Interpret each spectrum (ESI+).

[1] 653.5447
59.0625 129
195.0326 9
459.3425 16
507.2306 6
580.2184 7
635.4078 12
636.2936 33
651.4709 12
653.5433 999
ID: Best ion formula, uncertain: C38H73N2O6+. This ion alone may not settle the call. Observed at 147 s.

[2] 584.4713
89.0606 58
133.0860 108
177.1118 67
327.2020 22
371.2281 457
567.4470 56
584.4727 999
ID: Likely formula C30H62O9 ([M+NH4]+, ion C30H66NO9+). Observed at 143 s.
Candidates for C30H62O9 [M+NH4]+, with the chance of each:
- CCCCCCCCCCCCCCOCCOCCOCCOCCOCCOCCOCCOCCO 43%
- CCCCCCCCCCCCC(C)OCCOCCOCCOCCOCCOCCOCCOCCO (in silico) 5%
- not listed 52%
Peaks:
- 89.0606: C4H9O2+
- 133.0860: C6H13O3+
- 177.1118: C8H17O4+
- 327.2020: C14H31O8+
- 371.2281: C16H35O9+
- 567.4470: C30H63O9+ (NH3 lost)
- 584.4727: C30H66NO9+ (precursor)

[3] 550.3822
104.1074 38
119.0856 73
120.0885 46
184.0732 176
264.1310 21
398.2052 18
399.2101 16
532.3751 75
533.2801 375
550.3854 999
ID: The ion is C28H57NO7P+. Observed at 158 s.

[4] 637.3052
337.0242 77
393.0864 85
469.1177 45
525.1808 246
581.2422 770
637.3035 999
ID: Best ion formula, uncertain: C33H51O8P2+. This ion alone may not settle the call. Observed at 160 s.
Peaks:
- 393.0864: C15H23O8P2+
- 469.1177: C21H27O8P2+
- 525.1808: C25H35O8P2+
- 581.2422: C29H43O8P2+ (C4H8 lost)
- 637.3035: C33H51O8P2+ (precursor)

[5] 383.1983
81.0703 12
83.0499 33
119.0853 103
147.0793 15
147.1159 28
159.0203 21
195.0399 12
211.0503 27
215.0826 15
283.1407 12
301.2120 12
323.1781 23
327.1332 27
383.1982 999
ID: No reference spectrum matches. Formula: undetermined. Losses from the precursor: C2H4O2 to 323.1781. Low-mass fragments fit 119.0853 C9H11+, 83.0499 C5H7O+, 81.0703 C6H9+. Observed at 143 s.

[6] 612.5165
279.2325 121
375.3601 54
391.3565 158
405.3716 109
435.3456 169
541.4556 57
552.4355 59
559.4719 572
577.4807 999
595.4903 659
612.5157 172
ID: Likely formula C36H66O6 ([M+NH4]+, ion C36H70NO6+). Observed at 141 s.
Peaks:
- 279.2325: C18H31O2+
- 375.3601: C26H47O+
- 391.3565: C26H47O2+
- 405.3716: C27H49O2+
- 559.4719: C36H63O4+ (2 H2O + NH3 lost)
- 577.4807: C36H65O5+ (H2O + NH3 lost)
- 595.4903: C36H67O6+ (NH3 lost)
- 612.5157: C36H70NO6+ (precursor)

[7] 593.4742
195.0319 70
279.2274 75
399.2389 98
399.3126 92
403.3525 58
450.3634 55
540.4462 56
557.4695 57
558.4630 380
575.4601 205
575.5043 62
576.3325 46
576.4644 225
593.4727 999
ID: Best ion formula, uncertain: C36H65O6+. A better scan would help confirm this. Observed at 146 s.

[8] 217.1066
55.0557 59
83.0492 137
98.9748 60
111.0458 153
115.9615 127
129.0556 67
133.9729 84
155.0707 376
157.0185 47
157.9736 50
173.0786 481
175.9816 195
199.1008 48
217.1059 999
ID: The ion is C10H17O5+. Observed at 147 s.

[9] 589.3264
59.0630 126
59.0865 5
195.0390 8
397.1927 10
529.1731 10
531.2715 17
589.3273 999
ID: Best ion formula, uncertain: C35H45N2O6+. This ion alone may not settle the call. Observed at 145 s.

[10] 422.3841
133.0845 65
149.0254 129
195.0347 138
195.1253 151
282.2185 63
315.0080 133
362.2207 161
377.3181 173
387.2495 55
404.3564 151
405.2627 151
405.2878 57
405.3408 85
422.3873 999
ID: Best ion formula, uncertain: C23H52NO5+. A better scan would help confirm this. Observed at 141 s.

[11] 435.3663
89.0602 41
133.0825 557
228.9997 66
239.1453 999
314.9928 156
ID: Best ion formula, uncertain: C24H51O6+. A better scan would help confirm this. Observed at 160 s.

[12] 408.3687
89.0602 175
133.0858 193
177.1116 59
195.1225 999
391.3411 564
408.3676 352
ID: Tentatively 2-[2-[2-(2-tetradecoxyethoxy)ethoxy]ethoxy]ethanol, CCCCCCCCCCCCCCOCCOCCOCCOCCO or a related isomer (C22H46O5, [M+NH4]+). Class: Organooxygen compounds. Observed at 162 s.
Candidates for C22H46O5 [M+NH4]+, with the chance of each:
- 2-[2-[2-(2-tetradecoxyethoxy)ethoxy]ethoxy]ethanol, CCCCCCCCCCCCCCOCCOCCOCCOCCO 51%
- not listed 49%
Peaks:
- 195.1225: C8H19O5+
- 391.3411: C22H47O5+ (NH3 lost)
- 408.3676: C22H50NO5+ (precursor)

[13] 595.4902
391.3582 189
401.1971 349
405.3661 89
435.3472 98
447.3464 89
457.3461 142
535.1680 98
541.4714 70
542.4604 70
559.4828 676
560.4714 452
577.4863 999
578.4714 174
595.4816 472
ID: The ion is C36H67O6+. A better scan would help confirm this. Observed at 141 s.

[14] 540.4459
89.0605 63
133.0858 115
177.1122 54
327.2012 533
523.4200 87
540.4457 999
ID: Likely formula C28H58O8 ([M+NH4]+, ion C28H62NO8+). Observed at 145 s.
Candidates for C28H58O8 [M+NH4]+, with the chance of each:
- CCCCCCCCCCCCCCOCCOCCOCCOCCOCCOCCOCCO 26%
- CCCCCCCCCCCCC(C)OCCOCCOCCOCCOCCOCCOCCO (in silico) 6%
- not listed 68%
Peaks:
- 327.2012: C14H31O8+
- 523.4200: C28H59O8+ (NH3 lost)
- 540.4457: C28H62NO8+ (precursor)

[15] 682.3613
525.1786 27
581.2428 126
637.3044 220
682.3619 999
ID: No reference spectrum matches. Candidate ion formulas, none certain: C35H56NO10S+ 0.21. Losses from the precursor: C2H7N to 637.3044. Observed at 161 s.

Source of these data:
Run type: pooled QC
Method: positive mode
Study: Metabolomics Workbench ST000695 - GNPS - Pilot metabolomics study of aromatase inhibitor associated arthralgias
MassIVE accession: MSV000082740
